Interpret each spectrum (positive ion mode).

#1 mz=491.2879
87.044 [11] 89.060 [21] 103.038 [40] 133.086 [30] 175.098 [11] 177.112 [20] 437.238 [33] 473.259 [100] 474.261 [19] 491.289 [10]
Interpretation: Small ions: 133.086 C6H13O3+, 103.038 C4H7O3+, 89.060 C4H9O2+, 87.044 C4H7O2+. No confident formula. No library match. RT = 2.8 min

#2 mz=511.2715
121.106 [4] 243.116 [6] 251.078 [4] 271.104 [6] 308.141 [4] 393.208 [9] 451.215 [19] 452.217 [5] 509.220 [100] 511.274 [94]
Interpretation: Ion formula probably C21H44NaO12+. Another ion of the same compound would help confirm this. RT = 2.8 min

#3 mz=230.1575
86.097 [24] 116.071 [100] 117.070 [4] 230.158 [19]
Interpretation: C11H21N2O3+; most likely C11H20N2O3 as [M+H]+. No structure assigned. Class: Carboxylic acids and derivatives. The selected precursor is its M+1 isotope peak. RT = 1.9 min

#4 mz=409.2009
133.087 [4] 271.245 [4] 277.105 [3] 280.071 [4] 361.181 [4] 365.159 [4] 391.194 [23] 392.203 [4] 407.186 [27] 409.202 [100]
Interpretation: Ion formula probably C25H29O5+. RT = 2.4 min

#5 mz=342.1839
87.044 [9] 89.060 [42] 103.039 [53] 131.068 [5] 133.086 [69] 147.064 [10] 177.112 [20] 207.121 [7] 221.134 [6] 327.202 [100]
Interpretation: Likely magnesium adduct ion: MgC18H28N3S+. RT = 2.4 min

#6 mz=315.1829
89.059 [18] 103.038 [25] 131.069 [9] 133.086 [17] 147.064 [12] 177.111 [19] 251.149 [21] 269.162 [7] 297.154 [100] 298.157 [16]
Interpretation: Likely magnesium adduct ion: MgC15H31O3S+. RT = 2.2 min

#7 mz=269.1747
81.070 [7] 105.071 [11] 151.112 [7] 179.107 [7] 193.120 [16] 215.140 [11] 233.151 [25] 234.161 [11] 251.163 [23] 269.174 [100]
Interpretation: Ion formula C15H25O4+; adduct and structure open. RT = 2.4 min

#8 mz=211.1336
109.064 [10](C7H9O+) 113.059 [8](C6H9O2+) 133.102 [41](C10H13+) 147.118 [41] 151.111 [43](C10H15O+) 155.067 [21] 169.086 [9](C9H13O3+) 193.122 [50](C12H17O2+) 197.249 [7] 211.132 [100](C12H19O3+ precursor)
Interpretation: Likely Jasmonic acid, CCC=CCC1C(=O)CCC1CC(=O)O (C12H18O3, [M+H]+). A better scan would help confirm this. RT = 2.7 min.
Possible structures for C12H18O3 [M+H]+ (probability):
Jasmonic acid, CCC=CCC1C(=O)CCC1CC(=O)O, p=0.78
something else, p=0.22

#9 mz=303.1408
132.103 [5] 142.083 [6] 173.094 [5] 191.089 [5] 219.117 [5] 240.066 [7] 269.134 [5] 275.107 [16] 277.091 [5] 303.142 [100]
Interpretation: Ion formula probably C12H24NaO7+. Another ion of the same compound would help confirm this. RT = 2.7 min

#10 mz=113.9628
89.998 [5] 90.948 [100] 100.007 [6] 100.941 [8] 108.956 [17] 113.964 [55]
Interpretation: Likely inorganic or metal-containing ion. RT = 2.7 min

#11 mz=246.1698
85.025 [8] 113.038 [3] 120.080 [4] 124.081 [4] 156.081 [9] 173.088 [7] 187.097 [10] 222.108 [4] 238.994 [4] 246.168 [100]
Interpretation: Ion formula C12H24NO4+; adduct and structure open. A better scan would help confirm this. RT = 2.0 min

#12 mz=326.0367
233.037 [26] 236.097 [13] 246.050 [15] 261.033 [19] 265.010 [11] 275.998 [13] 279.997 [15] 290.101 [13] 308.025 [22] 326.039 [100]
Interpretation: Likely Urothion, CSc1c(C(O)CO)sc2nc3nc(N)[nH]c(=O)c3nc12 (C11H11N5O3S2, [M+H]+). RT = 2.0 min

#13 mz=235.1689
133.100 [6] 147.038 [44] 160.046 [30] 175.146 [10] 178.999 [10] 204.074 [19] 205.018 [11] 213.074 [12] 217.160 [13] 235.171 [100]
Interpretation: Small ions: 133.100 C10H13+. No confident formula. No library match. RT = 2.6 min

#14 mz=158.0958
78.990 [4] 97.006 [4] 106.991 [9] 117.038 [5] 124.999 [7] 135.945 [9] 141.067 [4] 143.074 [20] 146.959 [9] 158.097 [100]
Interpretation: Ion formula C11H12N+; adduct and structure open. A better scan would help confirm this. RT = 2.2 min

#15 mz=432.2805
89.059 [28](C4H9O2+) 133.086 [32](C6H13O3+) 177.112 [17](C8H17O4+) 221.139 [7](C10H21O5+) 415.254 [100](C18H39O10+) 416.257 [19] 432.280 [36](C18H42NO10+ precursor)
Interpretation: Likely Nonaethylene glycol, OCCOCCOCCOCCOCCOCCOCCOCCOCCO (C18H38O10, [M+NH4]+). RT = 2.6 min.
Possible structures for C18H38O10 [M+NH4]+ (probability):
Nonaethylene glycol, OCCOCCOCCOCCOCCOCCOCCOCCOCCO, p=0.87
something else, p=0.13

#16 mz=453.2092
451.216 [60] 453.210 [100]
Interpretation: Ion formula C18H38KO10+; adduct and structure open. Another ion of the same compound would help confirm this. RT = 2.6 min

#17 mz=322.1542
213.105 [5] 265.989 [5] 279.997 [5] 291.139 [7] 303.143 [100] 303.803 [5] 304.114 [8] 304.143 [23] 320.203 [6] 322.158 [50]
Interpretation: Ion formula probably C19H20N3O2+. A better scan would help confirm this. RT = 2.0 min

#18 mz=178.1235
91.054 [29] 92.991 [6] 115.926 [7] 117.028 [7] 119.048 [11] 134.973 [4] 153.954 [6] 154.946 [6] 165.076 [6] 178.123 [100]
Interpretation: Ion formula probably C11H16NO+. RT = 1.9 min

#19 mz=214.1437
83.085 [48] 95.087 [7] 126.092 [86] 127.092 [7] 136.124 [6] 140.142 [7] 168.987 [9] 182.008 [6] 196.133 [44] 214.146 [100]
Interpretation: Neutral losses: H2O to 196.133. Candidate ion formulas, none certain: C11H20NO3+ (55% of fragment height). The first would be C11H19NO3 as [M+H]+. Under C11H20NO3+: fragment formulas: 196.133 C11H18NO2+, 126.092 C7H12NO+, 83.085 C6H11+. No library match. RT = 2.8 min

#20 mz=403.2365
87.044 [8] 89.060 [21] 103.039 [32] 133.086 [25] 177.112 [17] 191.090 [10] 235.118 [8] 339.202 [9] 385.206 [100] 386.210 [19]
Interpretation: Likely magnesium adduct ion: MgC14H36N4O6Na+. RT = 2.5 min

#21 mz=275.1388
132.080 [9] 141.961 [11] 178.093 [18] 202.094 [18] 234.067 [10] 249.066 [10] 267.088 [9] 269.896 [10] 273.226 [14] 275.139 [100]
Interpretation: Ion formula probably C15H19N2O3+. A better scan would help confirm this. RT = 2.4 min

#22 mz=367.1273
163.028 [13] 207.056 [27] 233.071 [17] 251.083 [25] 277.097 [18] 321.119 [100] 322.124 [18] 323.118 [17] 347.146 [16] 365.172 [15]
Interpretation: Ion formula probably C20H19N2O5+. A better scan would help confirm this. RT = 2.1 min

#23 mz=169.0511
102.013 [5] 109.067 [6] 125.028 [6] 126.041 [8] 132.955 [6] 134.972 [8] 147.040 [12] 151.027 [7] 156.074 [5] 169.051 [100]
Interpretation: No confident formula. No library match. RT = 2.1 min

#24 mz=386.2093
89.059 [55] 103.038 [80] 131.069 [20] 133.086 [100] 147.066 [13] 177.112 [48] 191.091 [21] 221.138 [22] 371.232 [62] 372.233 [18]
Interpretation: Likely magnesium adduct ion: MgC13H34N2O9+. RT = 2.5 min

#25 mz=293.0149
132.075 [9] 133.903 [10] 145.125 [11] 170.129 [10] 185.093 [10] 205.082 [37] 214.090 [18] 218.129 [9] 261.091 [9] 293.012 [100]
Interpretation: Ion formula C9H10N4NaO2S2+; adduct and structure open. Another ion of the same compound would help confirm this. RT = 2.5 min

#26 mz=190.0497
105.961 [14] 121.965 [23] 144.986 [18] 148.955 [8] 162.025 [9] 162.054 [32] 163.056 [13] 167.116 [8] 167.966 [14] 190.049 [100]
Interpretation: C10H8NO3+; most likely C10H7NO3 as [M+H]+. No structure assigned. RT = 1.8 min

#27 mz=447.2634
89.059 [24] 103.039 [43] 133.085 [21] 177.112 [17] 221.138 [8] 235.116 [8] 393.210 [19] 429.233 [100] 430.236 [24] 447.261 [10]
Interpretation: Small ions: 103.039 C4H7O3+, 89.059 C4H9O2+. No confident formula. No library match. RT = 2.6 min

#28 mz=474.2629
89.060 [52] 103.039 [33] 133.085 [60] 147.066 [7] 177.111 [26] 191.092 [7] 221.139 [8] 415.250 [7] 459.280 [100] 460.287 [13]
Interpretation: Small ions: 103.039 C4H7O3+, 89.060 C4H9O2+. No confident formula. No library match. RT = 2.7 min

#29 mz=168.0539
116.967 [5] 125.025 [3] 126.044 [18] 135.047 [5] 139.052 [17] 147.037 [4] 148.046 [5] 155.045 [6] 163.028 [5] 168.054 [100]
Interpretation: Neutral losses: HF to 148.046, C2H2O to 126.044. No confident formula. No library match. RT = 2.2 min

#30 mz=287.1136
90.032 [2] 170.072 [5](C12H10O+•) 172.088 [13] 173.106 [5](C11H13N2+) 198.065 [6](C11H8N3O+) 198.101 [3] 216.075 [4](C11H10N3O2+) 243.088 [20] 244.095 [4] 287.114 [100](C14H15N4O3+ precursor)
Interpretation: Ion formula probably C14H15N4O3+. RT = 2.7 min

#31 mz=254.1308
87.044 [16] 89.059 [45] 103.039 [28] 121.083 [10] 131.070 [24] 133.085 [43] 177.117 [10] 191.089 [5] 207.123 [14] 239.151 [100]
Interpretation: No confident formula. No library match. RT = 1.8 min

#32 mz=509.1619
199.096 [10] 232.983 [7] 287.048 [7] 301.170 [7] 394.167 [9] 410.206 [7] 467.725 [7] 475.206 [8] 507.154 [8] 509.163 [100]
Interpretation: Ion formula probably C22H30NaO12+. A better scan would help confirm this. RT = 2.3 min

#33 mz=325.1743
83.088 [4] 113.061 [5] 124.077 [8] 126.090 [13] 136.077 [19] 164.069 [43] 165.074 [5] 182.080 [100](C9H12NO3+) 183.082 [21] 307.168 [6]
Interpretation: Ion formula probably C16H25N2O5+. A better scan would help confirm this. RT = 2.8 min

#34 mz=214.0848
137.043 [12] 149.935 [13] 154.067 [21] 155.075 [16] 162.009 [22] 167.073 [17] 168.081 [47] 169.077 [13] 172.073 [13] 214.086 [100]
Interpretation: Ion formula C13H12NO2+; adduct and structure open. A better scan would help confirm this. RT = 2.2 min

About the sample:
Organism: Homo sapiens
MS platform: maXis
Study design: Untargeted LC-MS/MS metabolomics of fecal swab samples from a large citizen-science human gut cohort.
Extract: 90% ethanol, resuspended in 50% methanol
Material: feces
Clinical group: healthy
Title: AmericanGut3K dataset
